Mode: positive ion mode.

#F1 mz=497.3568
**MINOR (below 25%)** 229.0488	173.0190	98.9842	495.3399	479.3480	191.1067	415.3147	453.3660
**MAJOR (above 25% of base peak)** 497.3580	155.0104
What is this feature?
Ion formula probably C30H50NaO4+. This ion alone may not settle the call. It comes off at 567 s.
Assigned peaks: 191.1067 C12H15O2+; 479.3480 C30H48NaO3+; 497.3580 C30H50NaO4+ (precursor)

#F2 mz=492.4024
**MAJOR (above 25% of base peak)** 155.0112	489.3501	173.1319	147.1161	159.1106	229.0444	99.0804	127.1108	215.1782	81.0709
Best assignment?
Ion formula probably C30H54NO4+. It comes off at 567 s.

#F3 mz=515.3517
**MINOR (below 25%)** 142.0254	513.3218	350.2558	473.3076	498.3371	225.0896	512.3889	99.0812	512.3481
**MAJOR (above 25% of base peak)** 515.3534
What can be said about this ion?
Neutral losses: C3H6 to 473.3076. Fragments with one fitting formula: 99.0812 C6H11O+. Formula: undetermined. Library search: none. It comes off at 583 s.

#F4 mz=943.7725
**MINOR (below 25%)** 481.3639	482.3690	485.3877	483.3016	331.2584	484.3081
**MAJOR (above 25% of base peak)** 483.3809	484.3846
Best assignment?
Ion formula probably C60H104NaO6+. It comes off at 599 s.
Assigned peaks: 481.3639 C30H50NaO3+

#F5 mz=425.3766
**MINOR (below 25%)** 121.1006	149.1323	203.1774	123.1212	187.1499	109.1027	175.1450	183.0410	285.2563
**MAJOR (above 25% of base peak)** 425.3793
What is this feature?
Ion formula C30H49O+; adduct and structure open. It comes off at 600 s.

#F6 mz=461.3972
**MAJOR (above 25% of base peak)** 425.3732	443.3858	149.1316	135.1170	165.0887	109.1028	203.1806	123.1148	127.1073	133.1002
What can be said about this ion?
Ion formula C30H53O3+; adduct and structure open. This scan alone may not settle the call. It comes off at 601 s.

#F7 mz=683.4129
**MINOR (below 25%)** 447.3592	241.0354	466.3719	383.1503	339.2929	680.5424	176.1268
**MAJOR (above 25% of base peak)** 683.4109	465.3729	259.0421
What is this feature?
Ion formula probably C38H60NaO9+. It comes off at 615 s.
Assigned peaks: 241.0354 C10H9O7+; 259.0421 C8H12NaO8+; 447.3592 C30H48NaO+; 683.4109 C38H60NaO9+ (precursor)

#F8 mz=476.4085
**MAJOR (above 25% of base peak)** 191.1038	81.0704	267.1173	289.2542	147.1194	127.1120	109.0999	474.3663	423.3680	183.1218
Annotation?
Ion formula probably C30H54NO3+. Much of the strong signal is not assigned to this ion. It comes off at 647 s.

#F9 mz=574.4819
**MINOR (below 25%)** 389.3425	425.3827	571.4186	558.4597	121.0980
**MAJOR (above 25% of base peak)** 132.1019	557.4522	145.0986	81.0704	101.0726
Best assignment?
Ion formula C36H64NO4+; adduct and structure open. It comes off at 706 s.

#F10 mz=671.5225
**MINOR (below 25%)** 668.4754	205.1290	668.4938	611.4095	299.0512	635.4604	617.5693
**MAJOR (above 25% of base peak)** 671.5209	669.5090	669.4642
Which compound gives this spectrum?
Formula: undetermined. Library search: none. It comes off at 772 s.

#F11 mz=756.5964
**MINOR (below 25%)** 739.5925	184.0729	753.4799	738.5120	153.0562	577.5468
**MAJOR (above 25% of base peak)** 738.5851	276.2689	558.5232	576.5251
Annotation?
Probably HexCer 37:2;O3, C43H81NO9, as [M+H]+. It comes off at 780 s.
Assigned peaks: 184.0729 C9H12O4+•; 276.2689 C19H34N+; 558.5232 C37H68NO2+; 576.5251 C41H68O+•; 738.5851 C43H80NO8+; 739.5925 C43H81NO8+•

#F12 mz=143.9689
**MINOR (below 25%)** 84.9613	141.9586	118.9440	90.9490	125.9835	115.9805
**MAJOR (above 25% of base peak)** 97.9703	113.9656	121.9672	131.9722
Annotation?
Likely inorganic or metal-containing ion. It comes off at 899 s.

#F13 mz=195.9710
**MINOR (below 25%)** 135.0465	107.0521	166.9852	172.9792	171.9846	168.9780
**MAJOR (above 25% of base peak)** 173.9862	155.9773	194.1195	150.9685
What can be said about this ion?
Likely inorganic or metal-containing ion. It comes off at 901 s.

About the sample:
Source: Mus musculus
Acquired on: maXis
Preparation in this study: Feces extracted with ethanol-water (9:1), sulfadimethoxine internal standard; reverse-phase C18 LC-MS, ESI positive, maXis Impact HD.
Run details: material: feces; genotype: Iga knockout; method: reverse phase C18, ESI positive, maXis Impact HD; extract: ethanol-water (9:1); health: T1d, NASH driven HCC, no IgA; antibiotics: none; treatment: high-fat diet; strain: C57Bl/6; time: 6 months
Data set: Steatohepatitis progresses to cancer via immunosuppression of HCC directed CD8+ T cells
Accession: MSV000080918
